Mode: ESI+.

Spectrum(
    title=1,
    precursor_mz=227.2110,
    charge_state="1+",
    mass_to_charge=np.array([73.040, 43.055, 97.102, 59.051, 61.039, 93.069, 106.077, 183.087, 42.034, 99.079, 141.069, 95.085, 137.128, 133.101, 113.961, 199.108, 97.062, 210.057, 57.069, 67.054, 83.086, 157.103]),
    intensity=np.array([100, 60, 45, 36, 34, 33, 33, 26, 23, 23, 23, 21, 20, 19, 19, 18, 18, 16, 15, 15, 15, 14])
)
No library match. No confident formula. By mass alone: 83.086 C6H11+, 73.040 C2H5N2O+, 67.054 C5H7+, 57.069 C4H9+, 43.055 C3H7+, 42.034 C2H4N+.

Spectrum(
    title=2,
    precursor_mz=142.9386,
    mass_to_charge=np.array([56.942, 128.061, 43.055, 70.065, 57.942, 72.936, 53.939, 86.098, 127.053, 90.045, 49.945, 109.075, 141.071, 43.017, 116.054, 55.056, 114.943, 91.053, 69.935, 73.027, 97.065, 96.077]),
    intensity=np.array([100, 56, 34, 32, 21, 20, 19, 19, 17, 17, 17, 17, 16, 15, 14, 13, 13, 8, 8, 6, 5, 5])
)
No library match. No confident formula. Precursor loses CO to 114.943.

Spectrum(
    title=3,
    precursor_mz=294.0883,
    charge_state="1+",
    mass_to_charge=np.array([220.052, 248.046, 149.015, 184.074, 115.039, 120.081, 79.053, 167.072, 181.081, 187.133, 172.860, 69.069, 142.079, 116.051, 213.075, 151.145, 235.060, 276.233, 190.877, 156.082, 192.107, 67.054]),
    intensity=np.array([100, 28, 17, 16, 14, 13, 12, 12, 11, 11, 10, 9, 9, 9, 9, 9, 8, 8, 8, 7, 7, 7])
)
Likely formula C15H16ClNO3 ([M+H]+, ion C15H17ClNO3+). A better scan would help confirm this.
Peaks: 67.054 = C5H7+; 69.069 = C5H9+; 79.053 = C6H7+; 115.039 = C5H7O3+; 120.081 = C8H10N+; 149.015 = C9H6Cl+; 220.052 = C12H11ClNO+; 248.046 = C13H11ClNO2+

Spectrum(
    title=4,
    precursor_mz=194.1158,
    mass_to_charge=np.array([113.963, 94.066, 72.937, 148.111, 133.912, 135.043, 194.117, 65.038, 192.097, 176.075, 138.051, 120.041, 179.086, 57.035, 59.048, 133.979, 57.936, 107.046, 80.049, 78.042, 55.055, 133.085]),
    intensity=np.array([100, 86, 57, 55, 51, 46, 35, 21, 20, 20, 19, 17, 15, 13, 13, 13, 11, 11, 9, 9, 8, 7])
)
Best ion formula, uncertain: C11H16NO2+. The call may need more than this one scan. Some main peaks are unassigned, so the spectrum may be mixed.

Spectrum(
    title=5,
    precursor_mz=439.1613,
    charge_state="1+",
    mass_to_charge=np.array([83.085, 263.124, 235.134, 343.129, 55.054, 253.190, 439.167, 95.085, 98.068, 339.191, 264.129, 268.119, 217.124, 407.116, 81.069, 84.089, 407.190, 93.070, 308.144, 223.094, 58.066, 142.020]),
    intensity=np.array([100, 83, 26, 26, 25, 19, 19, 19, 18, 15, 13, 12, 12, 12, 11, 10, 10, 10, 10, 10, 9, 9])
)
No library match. No confident formula. By mass alone: 95.085 C7H11+, 93.070 C7H9+, 83.085 C6H11+, 55.054 C4H7+.

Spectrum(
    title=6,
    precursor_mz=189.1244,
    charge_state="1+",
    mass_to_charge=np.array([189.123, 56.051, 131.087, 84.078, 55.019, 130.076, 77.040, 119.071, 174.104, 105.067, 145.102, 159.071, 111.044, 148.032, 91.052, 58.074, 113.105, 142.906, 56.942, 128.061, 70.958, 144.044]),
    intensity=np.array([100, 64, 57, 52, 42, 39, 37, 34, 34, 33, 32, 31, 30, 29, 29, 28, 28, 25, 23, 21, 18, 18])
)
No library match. No confident formula. By mass alone: 119.071 C5H11O3+, 55.019 C3H3O+.

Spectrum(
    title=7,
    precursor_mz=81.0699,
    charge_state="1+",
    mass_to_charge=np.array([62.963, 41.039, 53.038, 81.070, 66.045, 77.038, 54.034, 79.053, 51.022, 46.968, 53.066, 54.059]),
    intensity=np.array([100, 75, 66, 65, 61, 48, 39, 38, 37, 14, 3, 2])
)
Best ion formula, uncertain: C6H9+.
Peaks: 41.039 = C3H5+; 51.022 = C4H3+; 53.038 = C4H5+; 81.070 = precursor

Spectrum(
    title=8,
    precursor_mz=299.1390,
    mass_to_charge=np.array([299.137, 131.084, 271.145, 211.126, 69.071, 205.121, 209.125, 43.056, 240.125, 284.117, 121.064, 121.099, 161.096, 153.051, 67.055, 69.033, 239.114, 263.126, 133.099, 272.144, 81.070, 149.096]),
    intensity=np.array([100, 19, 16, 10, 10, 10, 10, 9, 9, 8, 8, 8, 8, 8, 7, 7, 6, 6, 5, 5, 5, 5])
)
Best ion formula, uncertain: C17H19N2O3+. The call may need more than this one scan.
Peaks: 67.055 = C5H7+; 69.033 = C4H5O+; 69.071 = C5H9+; 81.070 = C6H9+; 121.064 = C8H9O+; 131.084 = C10H11+; 149.096 = C10H13O+; 161.096 = C11H13O+; 205.121 = C13H17O2+; 271.145 = C16H19N2O2+; 299.137 = precursor

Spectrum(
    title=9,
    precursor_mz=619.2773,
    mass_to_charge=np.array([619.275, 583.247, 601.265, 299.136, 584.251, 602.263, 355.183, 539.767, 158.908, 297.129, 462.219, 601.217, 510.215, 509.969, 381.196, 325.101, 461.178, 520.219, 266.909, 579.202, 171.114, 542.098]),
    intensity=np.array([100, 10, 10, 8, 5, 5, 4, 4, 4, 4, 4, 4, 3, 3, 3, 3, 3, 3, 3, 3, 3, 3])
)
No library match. No confident formula. Precursor loses H2O to 601.265.

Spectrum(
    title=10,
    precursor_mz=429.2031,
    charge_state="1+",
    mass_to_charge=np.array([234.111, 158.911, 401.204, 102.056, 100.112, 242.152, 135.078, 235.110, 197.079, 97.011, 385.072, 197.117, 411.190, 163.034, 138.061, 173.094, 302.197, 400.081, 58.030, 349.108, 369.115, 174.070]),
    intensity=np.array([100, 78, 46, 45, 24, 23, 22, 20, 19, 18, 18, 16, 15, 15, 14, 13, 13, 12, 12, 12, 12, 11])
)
Best ion formula, uncertain: C23H29N2O6+. A better scan would help confirm this.
Peaks: 100.112 = C6H14N+; 102.056 = C4H8NO2+; 163.034 = C4H7N2O5+; 197.079 = C10H13O4+; 197.117 = C11H17O3+; 234.111 = C13H16NO3+; 235.110 = C17H15O+; 242.152 = C16H20NO+; 401.204 = C22H29N2O5+; 411.190 = C23H27N2O5+

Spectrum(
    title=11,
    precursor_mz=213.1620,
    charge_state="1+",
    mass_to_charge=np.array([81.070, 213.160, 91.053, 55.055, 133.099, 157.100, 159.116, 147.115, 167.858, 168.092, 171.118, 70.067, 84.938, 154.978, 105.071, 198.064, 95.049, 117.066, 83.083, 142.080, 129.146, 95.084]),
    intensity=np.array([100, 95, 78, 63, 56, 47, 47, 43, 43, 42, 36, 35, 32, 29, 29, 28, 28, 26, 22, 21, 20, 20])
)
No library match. No confident formula. Precursor loses C4H8 to 157.100. By mass alone: 159.116 C12H15+, 81.070 C6H9+, 55.055 C4H7+.

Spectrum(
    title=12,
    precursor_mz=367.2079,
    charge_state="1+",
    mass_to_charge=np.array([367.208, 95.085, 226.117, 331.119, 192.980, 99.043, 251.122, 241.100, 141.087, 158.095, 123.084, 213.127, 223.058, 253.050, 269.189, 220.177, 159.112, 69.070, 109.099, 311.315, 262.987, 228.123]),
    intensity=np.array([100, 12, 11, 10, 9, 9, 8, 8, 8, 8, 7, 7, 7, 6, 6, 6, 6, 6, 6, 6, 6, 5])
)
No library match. No confident formula. By mass alone: 69.070 C5H9+.

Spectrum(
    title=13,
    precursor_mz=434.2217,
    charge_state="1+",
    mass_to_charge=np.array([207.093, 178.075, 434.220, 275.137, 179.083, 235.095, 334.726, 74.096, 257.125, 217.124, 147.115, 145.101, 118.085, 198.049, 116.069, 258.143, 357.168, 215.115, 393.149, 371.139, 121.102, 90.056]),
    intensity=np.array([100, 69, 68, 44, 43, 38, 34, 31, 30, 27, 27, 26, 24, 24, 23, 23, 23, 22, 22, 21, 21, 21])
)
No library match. No confident formula. By mass alone: 145.101 C11H13+, 121.102 C9H13+, 118.085 C5H12NO2+, 74.096 C4H12N+.

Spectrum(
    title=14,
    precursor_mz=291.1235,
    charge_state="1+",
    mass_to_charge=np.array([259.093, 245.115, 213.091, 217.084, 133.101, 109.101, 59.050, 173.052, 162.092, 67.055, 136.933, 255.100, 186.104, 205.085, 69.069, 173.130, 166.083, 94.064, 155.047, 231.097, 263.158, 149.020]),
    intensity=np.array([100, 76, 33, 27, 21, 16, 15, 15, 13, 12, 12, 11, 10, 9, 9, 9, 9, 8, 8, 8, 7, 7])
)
Best ion formula, uncertain: C16H19O5+.
Peaks: 59.050 = C3H7O+; 67.055 = C5H7+; 69.069 = C5H9+; 109.101 = C8H13+; 133.101 = C10H13+; 205.085 = C12H13O3+; 213.091 = C14H13O2+; 217.084 = C13H13O3+; 245.115 = C15H17O3+; 255.100 = C16H15O3+

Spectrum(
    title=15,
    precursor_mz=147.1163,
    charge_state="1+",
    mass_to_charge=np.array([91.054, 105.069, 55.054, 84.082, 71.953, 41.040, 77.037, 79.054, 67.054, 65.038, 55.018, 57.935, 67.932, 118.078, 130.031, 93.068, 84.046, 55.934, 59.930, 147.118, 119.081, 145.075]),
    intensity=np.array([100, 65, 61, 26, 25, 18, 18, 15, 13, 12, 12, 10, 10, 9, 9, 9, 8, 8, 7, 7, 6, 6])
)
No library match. No confident formula. Precursor loses C3H6 to 105.069, C4H8 to 91.054, C5H8 to 79.054. By mass alone: 105.069 C8H9+, 91.054 C7H7+, 79.054 C6H7+, 67.054 C5H7+, 65.038 C5H5+, 55.054 C4H7+, 41.040 C3H5+.

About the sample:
Organism: Homo sapiens
MS platform: 6545 Q-TOF LC/MS
Study: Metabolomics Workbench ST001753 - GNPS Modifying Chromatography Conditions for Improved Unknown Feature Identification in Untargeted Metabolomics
